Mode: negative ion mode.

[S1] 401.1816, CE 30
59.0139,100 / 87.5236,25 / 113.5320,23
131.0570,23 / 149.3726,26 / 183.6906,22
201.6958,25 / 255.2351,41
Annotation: Tentative composition C19H29O9-. This scan alone may not settle the call. Some main peaks are unassigned, so the spectrum may be mixed. The spectrum may be mixed. Eluted at 252 s.

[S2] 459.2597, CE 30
59.0139,100 C2H3O2- / 61.9887,25 / 101.9921,22
138.0127,21 / 279.2334,87 C18H31O2- / 306.2982,20
Annotation: Tentative composition C23H39O9-. This ion alone may not settle the call. (p = 0.58) The spectrum may be mixed. Eluted at 252 s.

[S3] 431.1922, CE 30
57.0346,36 C3H5O- / 59.0138,100 C2H3O2- / 87.0085,29 C3H3O3-
105.0279,26 / 115.1141,23 / 179.8691,20
Annotation: Tentative composition C20H31O10-. (p = 0.62) The spectrum may be mixed. Eluted at 252 s.

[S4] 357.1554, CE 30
59.0138,100 C2H3O2- / 79.9170,25 / 87.0088,58 C3H3O3-
172.9030,27 / 188.9038,29
Annotation: Tentative composition C17H25O8-. (p = 0.85) The spectrum may be mixed. Eluted at 252 s.

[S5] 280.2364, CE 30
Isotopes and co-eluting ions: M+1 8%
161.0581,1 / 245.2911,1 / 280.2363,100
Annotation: Tentative composition C18H31O2-. The selected precursor is its M+1 isotope peak. Eluted at 252 s.

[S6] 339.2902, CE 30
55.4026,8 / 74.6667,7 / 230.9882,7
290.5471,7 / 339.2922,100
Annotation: Composition C21H39O3-; not identified further. This scan alone may not settle the call. The spectrum may be mixed. Eluted at 253 s.

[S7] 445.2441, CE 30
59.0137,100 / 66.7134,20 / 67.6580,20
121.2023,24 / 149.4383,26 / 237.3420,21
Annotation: Tentative composition C22H37O9-. This scan alone may not settle the call. Some main peaks are unassigned, so the spectrum may be mixed. The spectrum may be mixed. Eluted at 253 s.

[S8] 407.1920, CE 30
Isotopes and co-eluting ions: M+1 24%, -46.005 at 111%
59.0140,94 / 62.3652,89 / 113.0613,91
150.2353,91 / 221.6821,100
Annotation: Tentative composition C18H31O10-. This scan alone may not settle the call. Some main peaks are unassigned, so the spectrum may be mixed. Eluted at 252 s.

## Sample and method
Sample origin: Caenorhabditis elegans
MS platform: Thermo Orbitrap ID-X Tribrid
Genotype: osm-8(dr170) mutant
Method: negative mode lipidomics, C18
Time: day 1 adult
Material: whole worms (day 1 adults)
Medium: NGM plates with OP50, 51 mM NaCl
Sample: sample source: C.Elegans tissue
Title: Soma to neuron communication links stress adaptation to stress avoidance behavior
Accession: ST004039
